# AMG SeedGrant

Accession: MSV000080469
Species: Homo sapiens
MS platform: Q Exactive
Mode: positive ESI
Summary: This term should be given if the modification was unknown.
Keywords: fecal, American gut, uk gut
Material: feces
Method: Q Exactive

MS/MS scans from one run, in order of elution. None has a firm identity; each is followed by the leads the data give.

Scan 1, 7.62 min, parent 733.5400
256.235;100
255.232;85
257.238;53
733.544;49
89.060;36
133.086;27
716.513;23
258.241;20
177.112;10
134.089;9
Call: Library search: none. No confident formula. Fragments with one fitting formula: 89.060 C4H9O2+. Often a marker: 89.060 (polyethylene glycol unit); isomers are possible.

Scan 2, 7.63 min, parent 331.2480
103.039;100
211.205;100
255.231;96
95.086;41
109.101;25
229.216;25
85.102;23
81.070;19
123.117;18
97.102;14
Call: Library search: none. No confident formula. Fragments with one fitting formula: 109.101 C8H13+, 103.039 C4H7O3+, 95.086 C7H11+, 85.102 C6H13+, 81.070 C6H9+.

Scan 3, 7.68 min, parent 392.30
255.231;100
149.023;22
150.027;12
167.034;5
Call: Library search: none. No confident formula.

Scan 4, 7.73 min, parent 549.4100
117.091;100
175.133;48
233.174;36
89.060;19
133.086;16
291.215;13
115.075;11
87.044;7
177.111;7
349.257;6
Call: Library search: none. No confident formula. Fragments with one fitting formula: 89.060 C4H9O2+, 87.044 C4H7O2+. Often a marker: 89.060 (polyethylene glycol unit); isomers are possible.

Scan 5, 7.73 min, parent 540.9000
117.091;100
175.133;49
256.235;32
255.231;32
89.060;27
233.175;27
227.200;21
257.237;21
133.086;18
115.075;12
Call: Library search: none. No confident formula. Fragments with one fitting formula: 89.060 C4H9O2+. Often a marker: 89.060 (polyethylene glycol unit); isomers are possible.

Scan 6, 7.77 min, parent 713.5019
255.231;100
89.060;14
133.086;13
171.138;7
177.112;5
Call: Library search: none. No confident formula. Fragments with one fitting formula: 89.060 C4H9O2+.

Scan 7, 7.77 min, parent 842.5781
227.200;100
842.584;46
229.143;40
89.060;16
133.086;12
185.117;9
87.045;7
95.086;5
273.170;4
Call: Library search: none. No confident formula. Fragments with one fitting formula: 89.060 C4H9O2+, 87.045 C4H7O2+. Often a marker: 89.060 (polyethylene glycol unit); isomers are possible.

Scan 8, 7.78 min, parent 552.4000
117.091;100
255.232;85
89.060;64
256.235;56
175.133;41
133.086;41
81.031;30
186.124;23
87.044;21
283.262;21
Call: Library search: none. No confident formula. Fragments with one fitting formula: 89.060 C4H9O2+, 87.044 C4H7O2+. Often a marker: 89.060 (polyethylene glycol unit); isomers are possible.

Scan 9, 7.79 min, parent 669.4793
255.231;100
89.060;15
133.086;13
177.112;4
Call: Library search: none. No confident formula. Fragments with one fitting formula: 89.060 C4H9O2+. Often a marker: 89.060 (polyethylene glycol unit); isomers are possible.

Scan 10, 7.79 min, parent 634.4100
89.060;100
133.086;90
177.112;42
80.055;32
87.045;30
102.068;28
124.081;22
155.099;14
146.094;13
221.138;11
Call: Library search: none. No confident formula. Fragments with one fitting formula: 89.060 C4H9O2+, 87.045 C4H7O2+. Often a marker: 89.060 (polyethylene glycol unit); isomers are possible.

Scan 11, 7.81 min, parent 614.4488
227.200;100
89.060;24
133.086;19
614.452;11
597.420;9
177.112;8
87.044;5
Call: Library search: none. No confident formula. Fragments with one fitting formula: 89.060 C4H9O2+. Often a marker: 89.060 (polyethylene glycol unit); isomers are possible.

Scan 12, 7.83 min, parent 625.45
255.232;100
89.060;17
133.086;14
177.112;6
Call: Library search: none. No confident formula. Fragments with one fitting formula: 89.060 C4H9O2+. Often a marker: 89.060 (polyethylene glycol unit); isomers are possible.

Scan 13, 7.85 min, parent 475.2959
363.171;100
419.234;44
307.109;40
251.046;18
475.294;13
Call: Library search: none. No confident formula.

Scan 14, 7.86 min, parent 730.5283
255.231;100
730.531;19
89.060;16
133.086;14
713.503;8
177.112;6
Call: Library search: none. No confident formula. Fragments with one fitting formula: 89.060 C4H9O2+. Often a marker: 89.060 (polyethylene glycol unit); isomers are possible.

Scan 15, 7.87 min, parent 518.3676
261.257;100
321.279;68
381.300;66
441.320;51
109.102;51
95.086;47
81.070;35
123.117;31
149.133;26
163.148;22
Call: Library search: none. No confident formula. Fragments with one fitting formula: 149.133 C11H17+, 123.117 C9H15+, 109.102 C8H13+, 95.086 C7H11+, 81.070 C6H9+.

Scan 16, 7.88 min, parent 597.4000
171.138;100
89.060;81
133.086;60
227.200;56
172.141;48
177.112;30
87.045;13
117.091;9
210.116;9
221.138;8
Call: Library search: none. No confident formula. Fragments with one fitting formula: 117.091 C6H13O2+, 89.060 C4H9O2+, 87.045 C4H7O2+. Often a marker: 89.060 (polyethylene glycol unit); isomers are possible.

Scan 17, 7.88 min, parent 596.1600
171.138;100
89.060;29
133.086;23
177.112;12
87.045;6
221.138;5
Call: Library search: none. No confident formula. Fragments with one fitting formula: 89.060 C4H9O2+, 87.045 C4H7O2+. Often a marker: 89.060 (polyethylene glycol unit); isomers are possible.

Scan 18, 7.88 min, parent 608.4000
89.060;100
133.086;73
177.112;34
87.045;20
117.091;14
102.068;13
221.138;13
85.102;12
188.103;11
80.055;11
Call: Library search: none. No confident formula. Fragments with one fitting formula: 89.060 C4H9O2+, 87.045 C4H7O2+, 85.102 C6H13+. Often a marker: 89.060 (polyethylene glycol unit); isomers are possible.

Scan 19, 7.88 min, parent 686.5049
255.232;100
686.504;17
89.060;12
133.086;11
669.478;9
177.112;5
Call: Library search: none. No confident formula. Fragments with one fitting formula: 89.060 C4H9O2+.

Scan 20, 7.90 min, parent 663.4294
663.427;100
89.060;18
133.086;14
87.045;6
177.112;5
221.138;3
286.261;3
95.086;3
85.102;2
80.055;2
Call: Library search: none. No confident formula. Fragments with one fitting formula: 95.086 C7H11+, 89.060 C4H9O2+, 87.045 C4H7O2+, 85.102 C6H13+. Often a marker: 89.060 (polyethylene glycol unit); isomers are possible.

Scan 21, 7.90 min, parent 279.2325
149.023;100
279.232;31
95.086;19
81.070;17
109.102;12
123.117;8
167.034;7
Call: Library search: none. No confident formula. Fragments with one fitting formula: 123.117 C9H15+, 109.102 C8H13+, 95.086 C7H11+, 81.070 C6H9+.

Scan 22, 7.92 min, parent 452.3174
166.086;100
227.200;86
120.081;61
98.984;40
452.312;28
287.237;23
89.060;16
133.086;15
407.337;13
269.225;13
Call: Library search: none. No confident formula. Fragments with one fitting formula: 120.081 C8H10N+, 89.060 C4H9O2+. Often a marker: 120.081 (phenylalanine immonium), 89.060 (polyethylene glycol unit); isomers are possible.

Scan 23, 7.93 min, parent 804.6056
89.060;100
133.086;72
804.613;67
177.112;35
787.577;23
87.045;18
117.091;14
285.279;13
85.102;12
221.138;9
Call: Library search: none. No confident formula. Fragments with one fitting formula: 89.060 C4H9O2+, 87.045 C4H7O2+, 85.102 C6H13+. Often a marker: 89.060 (polyethylene glycol unit); isomers are possible.

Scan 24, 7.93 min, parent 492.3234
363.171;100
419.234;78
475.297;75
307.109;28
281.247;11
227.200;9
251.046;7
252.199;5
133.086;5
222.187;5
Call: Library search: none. No confident formula.

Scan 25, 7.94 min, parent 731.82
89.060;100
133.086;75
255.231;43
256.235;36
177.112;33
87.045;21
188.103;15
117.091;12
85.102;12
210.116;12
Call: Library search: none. No confident formula. Fragments with one fitting formula: 117.091 C6H13O2+, 89.060 C4H9O2+, 87.045 C4H7O2+, 85.102 C6H13+. Often a marker: 89.060 (polyethylene glycol unit); isomers are possible.

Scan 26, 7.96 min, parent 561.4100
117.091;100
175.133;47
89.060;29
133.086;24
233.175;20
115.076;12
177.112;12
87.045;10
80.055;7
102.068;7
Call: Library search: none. No confident formula. Fragments with one fitting formula: 115.076 C6H11O2+, 89.060 C4H9O2+, 87.045 C4H7O2+. Often a marker: 89.060 (polyethylene glycol unit); isomers are possible.

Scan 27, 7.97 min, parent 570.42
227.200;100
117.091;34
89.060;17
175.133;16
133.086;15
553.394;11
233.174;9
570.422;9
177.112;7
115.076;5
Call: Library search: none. No confident formula. Fragments with one fitting formula: 89.060 C4H9O2+. Often a marker: 89.060 (polyethylene glycol unit); isomers are possible.

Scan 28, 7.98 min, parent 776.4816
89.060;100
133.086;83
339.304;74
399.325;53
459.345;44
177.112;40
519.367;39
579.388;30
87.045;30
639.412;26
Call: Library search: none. No confident formula. Fragments with one fitting formula: 89.060 C4H9O2+, 87.045 C4H7O2+. Often a marker: 89.060 (polyethylene glycol unit); isomers are possible.

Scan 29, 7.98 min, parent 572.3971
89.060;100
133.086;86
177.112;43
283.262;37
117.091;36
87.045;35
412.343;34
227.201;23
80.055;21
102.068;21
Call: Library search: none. No confident formula. Fragments with one fitting formula: 117.091 C6H13O2+, 89.060 C4H9O2+, 87.045 C4H7O2+. Often a marker: 89.060 (polyethylene glycol unit); isomers are possible.

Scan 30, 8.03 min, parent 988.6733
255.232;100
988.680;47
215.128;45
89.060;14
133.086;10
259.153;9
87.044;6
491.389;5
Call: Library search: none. No confident formula. Fragments with one fitting formula: 89.060 C4H9O2+, 87.044 C4H7O2+.

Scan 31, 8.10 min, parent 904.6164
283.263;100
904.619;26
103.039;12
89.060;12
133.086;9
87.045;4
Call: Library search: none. No confident formula. Fragments with one fitting formula: 103.039 C4H7O3+, 89.060 C4H9O2+.

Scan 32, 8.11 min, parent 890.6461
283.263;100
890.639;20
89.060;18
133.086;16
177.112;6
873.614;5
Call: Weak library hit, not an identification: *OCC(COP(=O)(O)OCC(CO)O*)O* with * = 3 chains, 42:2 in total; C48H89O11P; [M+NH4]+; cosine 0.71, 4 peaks. No confident formula. Fragments with one fitting formula: 89.060 C4H9O2+. Often a marker: 89.060 (polyethylene glycol unit); isomers are possible.

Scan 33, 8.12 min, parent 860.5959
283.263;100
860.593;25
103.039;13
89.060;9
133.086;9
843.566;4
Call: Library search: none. No confident formula. Fragments with one fitting formula: 103.039 C4H7O3+, 89.060 C4H9O2+.

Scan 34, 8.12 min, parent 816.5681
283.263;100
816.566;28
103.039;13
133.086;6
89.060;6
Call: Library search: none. No confident formula. Fragments with one fitting formula: 103.039 C4H7O3+, 89.060 C4H9O2+.
